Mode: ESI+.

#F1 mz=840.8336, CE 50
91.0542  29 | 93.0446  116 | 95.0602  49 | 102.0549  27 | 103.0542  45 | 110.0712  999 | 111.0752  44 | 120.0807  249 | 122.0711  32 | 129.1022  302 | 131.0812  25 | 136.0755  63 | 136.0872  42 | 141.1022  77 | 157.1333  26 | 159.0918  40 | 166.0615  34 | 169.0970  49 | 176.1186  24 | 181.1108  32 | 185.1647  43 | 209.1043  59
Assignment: Small ions: 141.1022 C7H13N2O+, 136.0755 C8H10NO+, 129.1022 C6H13N2O+, 120.0807 C8H10N+, 110.0712 C5H8N3+, 93.0446 C5H5N2+. Commonly read as 120.0807 (phenylalanine immonium), 110.0712 (histidine immonium), though other structures fit. The spectrum may be mixed. Eluted at 16.9 min.

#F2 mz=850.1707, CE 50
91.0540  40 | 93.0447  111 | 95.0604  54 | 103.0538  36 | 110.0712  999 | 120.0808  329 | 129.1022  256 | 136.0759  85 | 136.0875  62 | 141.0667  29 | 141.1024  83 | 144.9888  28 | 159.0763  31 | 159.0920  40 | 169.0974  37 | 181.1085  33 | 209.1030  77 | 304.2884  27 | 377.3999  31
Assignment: Small ions: 141.1024 C7H13N2O+, 136.0759 C8H10NO+, 129.1022 C6H13N2O+, 120.0808 C8H10N+, 110.0712 C5H8N3+, 95.0604 C5H7N2+, 93.0447 C5H5N2+. Commonly read as 120.0808 (phenylalanine immonium), 110.0712 (histidine immonium), though other structures fit. The spectrum may be mixed. Eluted at 17.3 min.

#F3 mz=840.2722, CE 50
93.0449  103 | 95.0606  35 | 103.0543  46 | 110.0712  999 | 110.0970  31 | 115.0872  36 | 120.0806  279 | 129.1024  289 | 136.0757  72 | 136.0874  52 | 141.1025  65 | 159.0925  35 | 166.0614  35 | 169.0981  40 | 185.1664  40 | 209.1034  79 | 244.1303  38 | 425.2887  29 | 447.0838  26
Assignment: Small ions: 141.1025 C7H13N2O+, 136.0757 C8H10NO+, 129.1024 C6H13N2O+, 120.0806 C8H10N+, 110.0712 C5H8N3+, 93.0449 C5H5N2+. Commonly read as 120.0806 (phenylalanine immonium), 110.0712 (histidine immonium), though other structures fit. The spectrum may be mixed. Eluted at 16.9 min.

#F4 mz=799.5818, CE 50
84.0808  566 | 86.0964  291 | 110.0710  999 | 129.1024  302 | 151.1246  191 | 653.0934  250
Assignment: Small ions: 129.1024 C6H13N2O+, 110.0710 C5H8N3+, 86.0964 C5H12N+, 84.0808 C5H10N+. Commonly read as 110.0710 (histidine immonium), 86.0964 (leucine or isoleucine immonium), 84.0808 (lysine or pipecolate immonium), though other structures fit. The spectrum may be mixed. Eluted at 17.6 min.

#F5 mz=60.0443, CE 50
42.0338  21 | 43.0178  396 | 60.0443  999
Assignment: Composition C2H6NO+; not identified further. Eluted at 17.6 min.
Peak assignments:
  60.0443 = precursor
  43.0178 = C2H3O+ (loss of NH3)
  42.0338 = C2H4N+ (loss of H2O)

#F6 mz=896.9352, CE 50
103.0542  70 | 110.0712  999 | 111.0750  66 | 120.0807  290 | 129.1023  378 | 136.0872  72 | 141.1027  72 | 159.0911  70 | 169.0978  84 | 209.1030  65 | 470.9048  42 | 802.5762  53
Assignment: Small ions: 136.0872 C7H10N3+, 129.1023 C6H13N2O+, 120.0807 C8H10N+, 110.0712 C5H8N3+, 103.0542 C8H7+. Commonly read as 120.0807 (phenylalanine immonium), 110.0712 (histidine immonium), though other structures fit. The spectrum may be mixed. Eluted at 17.4 min.

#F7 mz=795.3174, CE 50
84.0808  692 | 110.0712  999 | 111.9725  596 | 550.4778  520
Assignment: Ion formula probably C44H49Cl2N6O4+. Eluted at 17.0 min.
Peak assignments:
  110.0712 = C5H8N3+
  84.0808 = C5H10N+

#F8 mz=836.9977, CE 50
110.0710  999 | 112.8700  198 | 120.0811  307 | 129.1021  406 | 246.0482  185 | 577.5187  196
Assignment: Small ions: 129.1021 C6H13N2O+, 120.0811 C8H10N+, 110.0710 C5H8N3+. Commonly read as 120.0811 (phenylalanine immonium), 110.0710 (histidine immonium), though other structures fit. The spectrum may be mixed. Eluted at 16.8 min.

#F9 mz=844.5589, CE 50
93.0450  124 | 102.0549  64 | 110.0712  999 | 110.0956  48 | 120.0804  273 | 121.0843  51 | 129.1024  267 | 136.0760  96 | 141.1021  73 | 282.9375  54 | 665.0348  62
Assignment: Small ions: 141.1021 C7H13N2O+, 136.0760 C8H10NO+, 129.1024 C6H13N2O+, 120.0804 C8H10N+, 110.0712 C5H8N3+, 102.0549 C4H8NO2+, 93.0450 C5H5N2+. Commonly read as 120.0804 (phenylalanine immonium), 110.0712 (histidine immonium), though other structures fit. The spectrum may be mixed. Eluted at 17.5 min.

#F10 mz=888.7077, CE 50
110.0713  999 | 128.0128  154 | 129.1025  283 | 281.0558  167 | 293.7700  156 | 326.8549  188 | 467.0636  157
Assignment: Small ions: 129.1025 C6H13N2O+, 110.0713 C5H8N3+. Commonly read as 110.0713 (histidine immonium), though other structures fit. The spectrum may be mixed. Eluted at 17.4 min.

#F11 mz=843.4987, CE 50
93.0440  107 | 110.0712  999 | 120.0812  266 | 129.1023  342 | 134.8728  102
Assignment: Small ions: 129.1023 C6H13N2O+, 110.0712 C5H8N3+. Commonly read as 110.0712 (histidine immonium), though other structures fit. The spectrum may be mixed. Eluted at 17.5 min.

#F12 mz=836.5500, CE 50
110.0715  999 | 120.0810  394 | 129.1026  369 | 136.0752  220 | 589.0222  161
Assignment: Small ions: 136.0752 C8H10NO+, 129.1026 C6H13N2O+, 120.0810 C8H10N+, 110.0715 C5H8N3+. Commonly read as 136.0752 (tyrosine immonium), 120.0810 (phenylalanine immonium), 110.0715 (histidine immonium), though other structures fit. Eluted at 17.1 min.

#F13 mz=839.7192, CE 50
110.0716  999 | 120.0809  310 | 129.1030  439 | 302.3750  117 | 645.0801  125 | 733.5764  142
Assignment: Small ions: 120.0809 C8H10N+, 110.0716 C5H8N3+. Commonly read as 120.0809 (phenylalanine immonium), 110.0716 (histidine immonium), though other structures fit. The spectrum may be mixed. Eluted at 16.9 min.

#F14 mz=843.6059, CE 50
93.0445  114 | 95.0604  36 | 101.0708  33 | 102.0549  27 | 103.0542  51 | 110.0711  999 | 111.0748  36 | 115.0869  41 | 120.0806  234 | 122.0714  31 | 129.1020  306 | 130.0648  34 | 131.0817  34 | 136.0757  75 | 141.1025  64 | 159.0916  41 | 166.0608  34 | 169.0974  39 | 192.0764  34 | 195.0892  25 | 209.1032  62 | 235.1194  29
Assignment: Small ions: 141.1025 C7H13N2O+, 136.0757 C8H10NO+, 129.1020 C6H13N2O+, 120.0806 C8H10N+, 110.0711 C5H8N3+, 103.0542 C8H7+, 93.0445 C5H5N2+. Commonly read as 120.0806 (phenylalanine immonium), 110.0711 (histidine immonium), though other structures fit. The spectrum may be mixed. Eluted at 17.2 min.

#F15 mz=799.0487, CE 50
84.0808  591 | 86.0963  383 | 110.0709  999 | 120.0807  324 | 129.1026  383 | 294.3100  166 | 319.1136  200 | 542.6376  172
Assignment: Small ions: 129.1026 C6H13N2O+, 120.0807 C8H10N+, 110.0709 C5H8N3+, 86.0963 C5H12N+, 84.0808 C5H10N+. Commonly read as 120.0807 (phenylalanine immonium), 110.0709 (histidine immonium), 86.0963 (leucine or isoleucine immonium), though other structures fit. The spectrum may be mixed. Eluted at 17.5 min.

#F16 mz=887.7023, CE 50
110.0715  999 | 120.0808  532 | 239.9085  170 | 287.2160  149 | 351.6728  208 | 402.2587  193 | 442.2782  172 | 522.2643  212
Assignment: Small ions: 120.0808 C8H10N+, 110.0715 C5H8N3+. Commonly read as 120.0808 (phenylalanine immonium), 110.0715 (histidine immonium), though other structures fit. The spectrum may be mixed. Eluted at 16.9 min.

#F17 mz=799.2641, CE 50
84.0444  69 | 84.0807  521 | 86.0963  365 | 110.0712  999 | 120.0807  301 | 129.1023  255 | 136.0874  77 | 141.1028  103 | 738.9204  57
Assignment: Small ions: 129.1023 C6H13N2O+, 120.0807 C8H10N+, 110.0712 C5H8N3+, 86.0963 C5H12N+, 84.0807 C5H10N+, 84.0444 C4H6NO+. Commonly read as 120.0807 (phenylalanine immonium), 110.0712 (histidine immonium), 86.0963 (leucine or isoleucine immonium), though other structures fit. The spectrum may be mixed. Eluted at 17.5 min.

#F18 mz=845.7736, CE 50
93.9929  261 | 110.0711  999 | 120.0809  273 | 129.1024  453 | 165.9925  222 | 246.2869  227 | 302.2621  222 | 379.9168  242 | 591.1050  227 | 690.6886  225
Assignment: Small ions: 129.1024 C6H13N2O+, 120.0809 C8H10N+, 110.0711 C5H8N3+. Commonly read as 120.0809 (phenylalanine immonium), 110.0711 (histidine immonium), though other structures fit. The spectrum may be mixed. Eluted at 17.5 min.

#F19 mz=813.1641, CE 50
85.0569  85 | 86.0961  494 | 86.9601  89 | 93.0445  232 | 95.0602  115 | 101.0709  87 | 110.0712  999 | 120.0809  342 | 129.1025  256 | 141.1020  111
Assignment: Small ions: 141.1020 C7H13N2O+, 129.1025 C6H13N2O+, 120.0809 C8H10N+, 110.0712 C5H8N3+, 101.0709 C4H9N2O+, 95.0602 C5H7N2+, 93.0445 C5H5N2+, 86.0961 C5H12N+. Commonly read as 120.0809 (phenylalanine immonium), 110.0712 (histidine immonium), 86.0961 (leucine or isoleucine immonium), though other structures fit. The spectrum may be mixed. Eluted at 17.3 min.

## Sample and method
Mass spectrometer: Thermo Orbitrap Exploris 240
Sample: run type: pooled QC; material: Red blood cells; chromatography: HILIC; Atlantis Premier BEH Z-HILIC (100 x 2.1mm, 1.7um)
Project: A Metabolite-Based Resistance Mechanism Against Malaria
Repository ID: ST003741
